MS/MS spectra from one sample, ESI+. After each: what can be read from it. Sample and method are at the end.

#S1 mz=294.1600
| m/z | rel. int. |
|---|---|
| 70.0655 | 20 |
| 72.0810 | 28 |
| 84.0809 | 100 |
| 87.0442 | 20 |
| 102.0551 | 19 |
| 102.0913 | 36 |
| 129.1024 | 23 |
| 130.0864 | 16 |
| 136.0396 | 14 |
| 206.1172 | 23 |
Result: By mass alone: 130.0864 C6H12NO2+, 129.1024 C6H13N2O+, 102.0913 C5H12NO+, 102.0551 C4H8NO2+, 87.0442 C4H7O2+, 84.0809 C5H10N+, 72.0810 C4H10N+, 70.0655 C4H8N+. Candidate ion formulas, none certain: C18H20N3O+ 0.35. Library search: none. RT 0.5 min.

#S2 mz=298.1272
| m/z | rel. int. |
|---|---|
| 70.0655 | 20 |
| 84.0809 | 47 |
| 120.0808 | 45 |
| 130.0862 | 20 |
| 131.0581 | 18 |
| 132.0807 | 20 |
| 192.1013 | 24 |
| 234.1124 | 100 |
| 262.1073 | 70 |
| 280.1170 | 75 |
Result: Likely formula C14H19NO6 ([M+H]+, ion C14H20NO6+). Likely class: Carboxylic acids and derivatives. RT 0.5 min.
Structure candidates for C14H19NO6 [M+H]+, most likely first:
  O=C(O)C(Cc1ccccc1)NCC(=O)C(O)C(O)CO 22%
  O=C(O)C(Cc1ccccc1)NCC1(O)OCC(O)C1O 18%
  O=CC(NC(Cc1ccccc1)C(=O)O)C(O)C(O)CO (in silico) 3%
  something else 57%
Peaks:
  280.1170 = C14H18NO5+ (loss of H2O)
  262.1073 = C14H16NO4+ (loss of 2 H2O)
  234.1124 = C13H16NO3+ (loss of CH2O2 + H2O)
  192.1013 = C11H14NO2+
  132.0807 = C9H10N+
  130.0862 = C6H12NO2+
  120.0808 = C8H10N+
  84.0809 = C5H10N+
  70.0655 = C4H8N+

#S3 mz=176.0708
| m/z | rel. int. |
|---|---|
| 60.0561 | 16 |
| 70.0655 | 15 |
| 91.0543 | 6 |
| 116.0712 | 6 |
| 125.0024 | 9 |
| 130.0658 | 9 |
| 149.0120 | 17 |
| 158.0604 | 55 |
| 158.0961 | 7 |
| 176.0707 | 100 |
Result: Likely formula C10H9NO2 ([M+H]+, ion C10H10NO2+). RT 0.7 min.
Peaks:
  176.0707 = precursor
  158.0604 = C10H8NO+ (loss of H2O)
  130.0658 = C9H8N+ (loss of CH2O2)
  91.0543 = C7H7+ (loss of C3H3NO2)

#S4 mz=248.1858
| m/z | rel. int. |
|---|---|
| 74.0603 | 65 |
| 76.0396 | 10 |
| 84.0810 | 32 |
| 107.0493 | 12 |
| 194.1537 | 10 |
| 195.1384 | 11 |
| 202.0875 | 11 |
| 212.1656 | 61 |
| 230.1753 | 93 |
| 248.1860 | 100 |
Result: Likely formula C12H25NO4 ([M+H]+, ion C12H26NO4+). RT 2.2 min.
Peaks:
  248.1860 = precursor
  230.1753 = C12H24NO3+ (loss of H2O)
  195.1384 = C12H19O2+ (loss of 2 H2O + NH3)
  194.1537 = C12H20NO+ (loss of 3 H2O)
  107.0493 = C7H7O+
  84.0810 = C5H10N+
  76.0396 = C2H6NO2+
  74.0603 = C3H8NO+

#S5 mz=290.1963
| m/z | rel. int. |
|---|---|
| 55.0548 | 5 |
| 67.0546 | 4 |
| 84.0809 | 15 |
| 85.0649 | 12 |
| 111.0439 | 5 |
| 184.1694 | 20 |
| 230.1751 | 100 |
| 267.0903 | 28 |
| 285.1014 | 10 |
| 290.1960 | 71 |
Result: Likely formula C14H27NO5 ([M+H]+, ion C14H28NO5+). RT 2.6 min.
Peaks:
  290.1960 = precursor
  230.1751 = C12H24NO3+ (loss of C2H4O2)
  184.1694 = C11H22NO+
  111.0439 = C6H7O2+
  85.0649 = C5H9O+
  84.0809 = C5H10N+
  67.0546 = C5H7+
  55.0548 = C4H7+

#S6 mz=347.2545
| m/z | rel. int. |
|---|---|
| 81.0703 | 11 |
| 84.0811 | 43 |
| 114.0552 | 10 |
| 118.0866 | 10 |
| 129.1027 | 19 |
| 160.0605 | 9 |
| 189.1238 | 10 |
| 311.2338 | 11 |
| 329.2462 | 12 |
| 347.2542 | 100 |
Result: Best ion formula, uncertain: C17H35N2O5+. RT 2.6 min.
Structure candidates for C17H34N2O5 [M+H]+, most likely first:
  N(2)-acetyl-N(6)-(1,4-dihydroxynonan-3-yl)-lysine, CCCCCC(O)C(CCO)NCCCCC(NC(C)=O)C(=O)O 48%
  something else 52%
Peaks:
  347.2542 = precursor
  311.2338 = C17H31N2O3+ (loss of 2 H2O)
  189.1238 = C8H17N2O3+
  160.0605 = C6H10NO4+
  129.1027 = C6H13N2O+
  118.0866 = C5H12NO2+
  114.0552 = C5H8NO2+
  84.0811 = C5H10N+
  81.0703 = C6H9+

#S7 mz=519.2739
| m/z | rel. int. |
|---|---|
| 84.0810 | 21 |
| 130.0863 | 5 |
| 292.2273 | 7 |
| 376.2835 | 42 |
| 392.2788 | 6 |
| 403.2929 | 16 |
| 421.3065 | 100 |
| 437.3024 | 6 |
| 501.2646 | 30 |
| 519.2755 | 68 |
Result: Neutral losses: H2O to 501.2646. By mass alone: 130.0863 C6H12NO2+, 84.0810 C5H10N+. Candidate ion formulas, none certain: C24H43N2O8S+ 0.11. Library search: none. RT 2.7 min.

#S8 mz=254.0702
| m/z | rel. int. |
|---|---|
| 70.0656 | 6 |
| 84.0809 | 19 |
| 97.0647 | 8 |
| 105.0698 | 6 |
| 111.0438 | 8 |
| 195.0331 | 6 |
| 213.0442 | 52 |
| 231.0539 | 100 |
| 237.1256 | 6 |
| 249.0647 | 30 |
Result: Reads as metal adduct ion. RT 2.7 min.

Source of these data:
Sample origin: Mus musculus
MS platform: Q Exactive
Sleep: ad libitum
Extract: methanol-water (1:1)
Method: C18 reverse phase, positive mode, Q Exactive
Material: stool
Treatment: MV
Strain: C57BL/6N
Latitude and longitude as deposited: 42.06 N, 87.67 W
Time: post stress
Project: ONR Primary - Stool
